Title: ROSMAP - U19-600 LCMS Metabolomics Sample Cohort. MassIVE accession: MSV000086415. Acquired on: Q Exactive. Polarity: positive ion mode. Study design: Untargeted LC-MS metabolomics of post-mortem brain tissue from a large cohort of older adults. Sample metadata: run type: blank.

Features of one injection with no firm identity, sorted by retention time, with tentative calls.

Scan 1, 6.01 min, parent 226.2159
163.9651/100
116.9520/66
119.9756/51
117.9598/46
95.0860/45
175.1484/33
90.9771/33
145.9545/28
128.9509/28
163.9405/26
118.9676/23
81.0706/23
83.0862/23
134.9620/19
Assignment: The ion is C14H28NO+. Possibly formed in the source. Some main peaks are unassigned, so the spectrum may be mixed.

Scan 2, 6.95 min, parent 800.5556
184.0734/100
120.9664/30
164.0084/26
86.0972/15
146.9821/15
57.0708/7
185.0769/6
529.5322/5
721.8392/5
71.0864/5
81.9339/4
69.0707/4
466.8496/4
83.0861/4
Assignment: Tentative composition C45H80NNaO7P+. Another ion of the same compound would help confirm this. Confidence 0.84.

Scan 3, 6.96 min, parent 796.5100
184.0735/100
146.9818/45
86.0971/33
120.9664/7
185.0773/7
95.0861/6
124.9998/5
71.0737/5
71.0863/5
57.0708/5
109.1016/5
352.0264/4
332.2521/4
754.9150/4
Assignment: Low-mass fragments fit 95.0861 C7H11+, 86.0971 C5H12N+.

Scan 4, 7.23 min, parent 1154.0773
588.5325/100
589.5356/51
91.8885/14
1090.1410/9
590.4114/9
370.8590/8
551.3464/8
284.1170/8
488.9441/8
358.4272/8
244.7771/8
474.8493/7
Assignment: The ion is C72H142N2NaO6+. Another ion of the same compound would help confirm this. Some main peaks are unassigned, so the spectrum may be mixed.

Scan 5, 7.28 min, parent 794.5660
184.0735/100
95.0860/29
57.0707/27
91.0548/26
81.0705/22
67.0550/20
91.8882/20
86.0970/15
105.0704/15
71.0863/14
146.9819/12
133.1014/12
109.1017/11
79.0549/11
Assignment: Low-mass fragments fit 95.0860 C7H11+, 91.0548 C7H7+, 81.0705 C6H9+.

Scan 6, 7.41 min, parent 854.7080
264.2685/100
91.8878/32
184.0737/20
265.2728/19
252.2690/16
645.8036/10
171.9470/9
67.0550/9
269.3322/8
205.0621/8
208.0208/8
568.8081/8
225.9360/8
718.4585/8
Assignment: Fragment formulas: 264.2685 C18H34N+, 252.2690 C17H34N+, 67.0550 C5H7+. Tentative composition C50H96NO9+. Confidence 0.59.

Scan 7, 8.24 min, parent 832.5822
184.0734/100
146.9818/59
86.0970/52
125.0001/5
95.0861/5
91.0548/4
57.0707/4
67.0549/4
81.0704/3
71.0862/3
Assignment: Main product ions: 146.9818 C2H5NaO4P+, 86.0970 C5H12N+. Tentative composition C46H84NNaO8P+. Confidence 0.81.

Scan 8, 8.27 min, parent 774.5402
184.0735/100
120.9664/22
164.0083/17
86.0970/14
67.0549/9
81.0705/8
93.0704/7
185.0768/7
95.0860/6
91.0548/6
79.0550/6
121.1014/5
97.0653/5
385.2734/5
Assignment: Tentative composition C45H77NO7P+. Class: Glycerophospholipids. A better scan would help confirm this. Confidence 0.81.

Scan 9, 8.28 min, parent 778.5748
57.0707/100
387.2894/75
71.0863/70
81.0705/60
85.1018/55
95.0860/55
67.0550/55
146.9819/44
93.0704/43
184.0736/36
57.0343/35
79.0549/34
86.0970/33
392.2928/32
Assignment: Tentative composition C45H81NO7P+. A better scan would help confirm this. Confidence 0.84.
